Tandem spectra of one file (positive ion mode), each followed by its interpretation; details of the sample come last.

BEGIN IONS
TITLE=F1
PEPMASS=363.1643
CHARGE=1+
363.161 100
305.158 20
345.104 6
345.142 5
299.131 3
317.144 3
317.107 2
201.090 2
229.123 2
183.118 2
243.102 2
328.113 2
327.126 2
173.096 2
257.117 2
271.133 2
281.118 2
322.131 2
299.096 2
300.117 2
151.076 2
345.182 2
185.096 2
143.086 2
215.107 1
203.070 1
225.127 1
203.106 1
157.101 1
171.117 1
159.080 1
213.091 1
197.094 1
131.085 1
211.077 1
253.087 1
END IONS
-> Small ions: 171.117 C13H15+, 157.101 C12H13+, 143.086 C11H11+, 131.085 C10H11+. RT = 205 s

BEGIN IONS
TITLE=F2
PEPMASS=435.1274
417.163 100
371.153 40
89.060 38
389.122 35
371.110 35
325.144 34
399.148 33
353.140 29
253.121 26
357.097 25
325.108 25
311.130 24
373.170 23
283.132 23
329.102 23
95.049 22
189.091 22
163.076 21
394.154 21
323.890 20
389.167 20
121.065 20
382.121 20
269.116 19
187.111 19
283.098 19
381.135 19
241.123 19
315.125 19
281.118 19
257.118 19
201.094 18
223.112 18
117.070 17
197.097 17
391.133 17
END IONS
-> Neutral losses: CH2O2 to 389.122. Small ions: 121.065 C8H9O+, 117.070 C9H9+, 95.049 C6H7O+, 89.060 C4H9O2+. RT = 233 s

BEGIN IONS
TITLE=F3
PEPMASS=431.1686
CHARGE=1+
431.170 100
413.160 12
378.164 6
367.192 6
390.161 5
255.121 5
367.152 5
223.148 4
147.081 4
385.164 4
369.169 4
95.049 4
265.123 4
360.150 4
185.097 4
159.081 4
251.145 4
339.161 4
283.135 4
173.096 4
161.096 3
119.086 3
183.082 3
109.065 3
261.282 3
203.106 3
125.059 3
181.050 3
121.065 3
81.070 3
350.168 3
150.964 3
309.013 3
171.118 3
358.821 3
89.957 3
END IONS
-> Tentative composition C21H28NaO8+. This ion alone may not settle the call. RT = 351 s.
Annotated peaks: 81.070 C6H9+; 95.049 C6H7O+; 109.065 C7H9O+; 119.086 C9H11+; 121.065 C8H9O+; 125.059 C7H9O2+; 147.081 C10H11O+; 150.964 C4NaO5+; 159.081 C11H11O+; 161.096 C11H13O+; 171.118 C13H15+; 173.096 C12H13O+; 181.050 C9H9O4+; 183.082 C13H11O+; 185.097 C13H13O+; 223.148 C17H19+; 255.121 C11H20NaO5+; 265.123 C18H17O2+; 367.152 C20H24NaO5+ loss of CH2O2 + H2O; 378.164 C18H27NaO7+•; 431.170 precursor

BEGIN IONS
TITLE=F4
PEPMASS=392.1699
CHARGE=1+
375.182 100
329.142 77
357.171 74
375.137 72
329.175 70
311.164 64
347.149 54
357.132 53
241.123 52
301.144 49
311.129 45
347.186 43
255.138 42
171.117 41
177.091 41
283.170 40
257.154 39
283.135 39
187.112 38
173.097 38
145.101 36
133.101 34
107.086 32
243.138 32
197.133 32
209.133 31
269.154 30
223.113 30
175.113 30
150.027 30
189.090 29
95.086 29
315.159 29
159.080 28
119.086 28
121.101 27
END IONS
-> Neutral losses: H2O + NH3 to 357.132, CH3NO to 347.149, C8H13NO5 to 189.090. Small ions: 171.117 C13H15+, 159.080 C11H11O+, 145.101 C11H13+, 133.101 C10H13+, 121.101 C9H13+, 119.086 C9H11+, 107.086 C8H11+, 95.086 C7H11+. RT = 370 s

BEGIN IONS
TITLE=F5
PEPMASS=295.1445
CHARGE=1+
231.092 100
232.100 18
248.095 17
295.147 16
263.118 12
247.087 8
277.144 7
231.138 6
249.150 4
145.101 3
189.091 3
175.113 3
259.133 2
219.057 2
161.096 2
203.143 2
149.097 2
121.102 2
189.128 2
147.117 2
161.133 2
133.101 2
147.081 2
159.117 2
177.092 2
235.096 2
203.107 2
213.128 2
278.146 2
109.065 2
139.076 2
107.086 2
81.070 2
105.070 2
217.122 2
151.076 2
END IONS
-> Ion C18H19N2O2+, likely [M+H]+ of C18H18N2O2; structure open. RT = 388 s.
Annotated peaks: 231.092 C16H11N2+ loss of C2H8O2; 232.100 C16H12N2+•; 247.087 C16H11N2O+ loss of C2H8O; 248.095 C16H12N2O+•; 263.118 C17H15N2O+ loss of CH4O; 295.147 precursor

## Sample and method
Source given for the study: environmental samples
Instrument: Q Exactive
Preparation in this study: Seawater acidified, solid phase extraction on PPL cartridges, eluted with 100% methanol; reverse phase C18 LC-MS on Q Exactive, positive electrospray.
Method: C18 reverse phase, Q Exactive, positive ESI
Extract: solid phase extraction (PPL), methanol
Material: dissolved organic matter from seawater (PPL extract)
Title: Lab ETNP 2017 and 2018
